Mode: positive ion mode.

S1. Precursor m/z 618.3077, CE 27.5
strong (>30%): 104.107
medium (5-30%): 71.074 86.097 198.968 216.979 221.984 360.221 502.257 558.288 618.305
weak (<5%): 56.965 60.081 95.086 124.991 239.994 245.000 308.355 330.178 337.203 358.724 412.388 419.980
Mass differences fit C2H4O2 to 558.288. Fragments with one fitting formula: 104.107 C5H14NO+, 86.097 C5H12N+. Often a marker: 104.107 (choline), 86.097 (leucine or isoleucine immonium); isomers are possible.

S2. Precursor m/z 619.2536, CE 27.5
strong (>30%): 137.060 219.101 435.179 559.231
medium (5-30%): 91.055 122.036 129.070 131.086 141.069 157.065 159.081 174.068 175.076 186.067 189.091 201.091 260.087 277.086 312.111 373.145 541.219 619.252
Fragments with one fitting formula: 137.060 C8H9O2+, 131.086 C10H11+, 129.070 C10H9+. Candidate ion formulas, none certain: C27H43N2O12S+ (score 0.08, explains 93%).

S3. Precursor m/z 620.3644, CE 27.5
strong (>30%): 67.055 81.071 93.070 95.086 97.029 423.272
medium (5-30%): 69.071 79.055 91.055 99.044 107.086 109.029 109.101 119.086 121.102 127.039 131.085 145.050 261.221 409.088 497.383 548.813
Peaks explained: 121.102 C9H13+, 97.029 C5H5O2+, 95.086 C7H11+, 93.070 C7H9+, 81.071 C6H9+, 67.055 C5H7+. [M+NH4]+ of C30H50O12; a weak lead is CCC=CCC=CCC=CCCCCCCCC(=O)OCC1OC(CO)(OC2OC(CO)C(O)C(O)C2O)C(O)C1O or something close to it. Confidence 0.51.
Candidates for C30H50O12 [M+NH4]+, with the chance of each: CCC=CCC=CCC=CCCCCCCCC(=O)OCC1OC(CO)(OC2OC(CO)C(O)C(O)C2O)C(O)C1O, p=0.07; CCC=CCC=CCC=CCCCCCCCC(=O)OCC1OC(OC2(CO)OC(CO)C(O)C2O)C(O)C(O)C1O, p=0.07; CCC=CCC=CCC=CCCCCCCCC(=O)OCC1(OC2OC(CO)C(O)C(O)C2O)OC(CO)C(O)C1O, p=0.07; something else, p=0.79

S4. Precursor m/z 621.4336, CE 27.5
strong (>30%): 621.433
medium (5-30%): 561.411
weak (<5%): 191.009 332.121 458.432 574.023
Tentative composition C34H62NaO8+.

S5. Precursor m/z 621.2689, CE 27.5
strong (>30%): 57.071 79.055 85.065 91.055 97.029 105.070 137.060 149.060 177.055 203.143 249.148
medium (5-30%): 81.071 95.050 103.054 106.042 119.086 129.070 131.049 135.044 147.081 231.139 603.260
Mass differences fit H2O to 603.260. Fragments with one fitting formula: 97.029 C5H5O2+, 91.055 C7H7+, 85.065 C5H9O+. Often a marker: 91.055 (benzyl or tropylium); isomers are possible.

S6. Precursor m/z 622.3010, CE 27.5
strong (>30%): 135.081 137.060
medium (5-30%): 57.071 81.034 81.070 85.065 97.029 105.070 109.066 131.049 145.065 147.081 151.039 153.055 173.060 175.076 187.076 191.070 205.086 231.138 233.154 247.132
Candidate ion formulas, none certain: C35H44NO9+ (score 0.55, explains 87%). Under C35H44NO9+: assigned ions: 231.138 C15H19O2+, 191.070 C11H11O3+, 175.076 C11H11O2+, 173.060 C11H9O2+, 137.060 C8H9O2+, 135.081 C9H11O+.

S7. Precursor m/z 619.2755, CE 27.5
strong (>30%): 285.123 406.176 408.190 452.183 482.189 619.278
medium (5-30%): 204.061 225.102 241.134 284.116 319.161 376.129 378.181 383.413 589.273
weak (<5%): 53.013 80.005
Main product ions: 452.183 C24H26N3O6+, 406.176 C23H24N3O4+, 285.123 C16H17N2O3+. Likely formula C33H38N4O8 ([M+H]+, ion C33H39N4O8+). Confidence 0.73.

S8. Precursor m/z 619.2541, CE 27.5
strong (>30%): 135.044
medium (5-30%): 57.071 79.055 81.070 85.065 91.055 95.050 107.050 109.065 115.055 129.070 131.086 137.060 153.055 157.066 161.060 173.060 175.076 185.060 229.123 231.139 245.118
Candidate ion formulas, none certain: C35H39O10+ (score 0.85, explains 91%). Top candidate: [M+H]+ of C35H38O10. Under C35H39O10+: peaks explained: 245.118 C15H17O3+, 185.060 C12H9O2+, 135.044 C8H7O2+, 129.070 C10H9+, 95.050 C6H7O+, 57.071 C4H9+.

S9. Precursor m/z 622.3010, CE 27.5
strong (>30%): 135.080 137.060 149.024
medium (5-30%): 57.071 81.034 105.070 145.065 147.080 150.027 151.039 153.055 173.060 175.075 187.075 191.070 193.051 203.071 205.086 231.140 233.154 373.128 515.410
Fragments with one fitting formula: 153.055 C8H9O3+, 147.080 C10H11O+, 135.080 C9H11O+.

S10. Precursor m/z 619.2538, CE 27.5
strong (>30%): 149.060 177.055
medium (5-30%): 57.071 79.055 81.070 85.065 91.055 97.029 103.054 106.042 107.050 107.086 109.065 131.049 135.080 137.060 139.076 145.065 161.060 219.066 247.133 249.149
Fragments: 177.055 C10H9O3+, 149.060 C9H9O2+, 145.065 C10H9O+, 103.054 C8H7+, 91.055 C7H7+, 57.071 C4H9+. Tentative composition C35H39O10+. Confidence 0.78.

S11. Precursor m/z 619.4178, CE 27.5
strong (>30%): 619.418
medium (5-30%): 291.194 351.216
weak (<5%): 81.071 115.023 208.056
Fragments: 351.216 C20H31O5+, 291.194 C16H28NaO3+, 81.071 C6H9+. Tentative composition C34H60NaO8+. Confidence 0.89.

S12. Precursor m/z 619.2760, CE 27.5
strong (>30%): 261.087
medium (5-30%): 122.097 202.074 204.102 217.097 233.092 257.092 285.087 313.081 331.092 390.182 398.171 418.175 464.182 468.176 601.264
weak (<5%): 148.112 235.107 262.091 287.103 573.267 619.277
Fragments with one fitting formula: 122.097 C8H12N+. Candidate ion formulas, none certain: C33H39N4O8+ (score 0.43, explains 94%).

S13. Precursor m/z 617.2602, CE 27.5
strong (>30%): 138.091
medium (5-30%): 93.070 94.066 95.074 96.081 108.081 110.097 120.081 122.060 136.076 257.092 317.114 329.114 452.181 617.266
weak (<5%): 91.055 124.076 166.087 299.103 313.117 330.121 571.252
Fragments with one fitting formula: 138.091 C8H12NO+, 120.081 C8H10N+, 110.097 C7H12N+. Often a marker: 120.081 (phenylalanine immonium); isomers are possible. Candidate ion formulas, none certain: C33H37N4O8+ (score 0.39, explains 94%).

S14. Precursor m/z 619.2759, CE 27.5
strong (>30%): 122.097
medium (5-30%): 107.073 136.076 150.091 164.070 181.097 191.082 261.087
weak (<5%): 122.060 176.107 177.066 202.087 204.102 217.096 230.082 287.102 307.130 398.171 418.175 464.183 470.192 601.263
Fragment formulas: 261.087 C13H13N2O4+, 122.097 C8H12N+. Likely formula C33H38N4O8 ([M+H]+, ion C33H39N4O8+). Confidence 0.75.

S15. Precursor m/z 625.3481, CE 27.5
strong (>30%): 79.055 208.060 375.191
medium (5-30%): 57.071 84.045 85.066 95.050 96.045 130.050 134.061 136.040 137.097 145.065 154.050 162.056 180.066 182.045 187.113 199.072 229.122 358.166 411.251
Tentative composition C35H49N2O8+. Confidence 0.80.

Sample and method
Source given for the study: Ginkgo biloba
Mass spectrometer: Q Exactive
Study: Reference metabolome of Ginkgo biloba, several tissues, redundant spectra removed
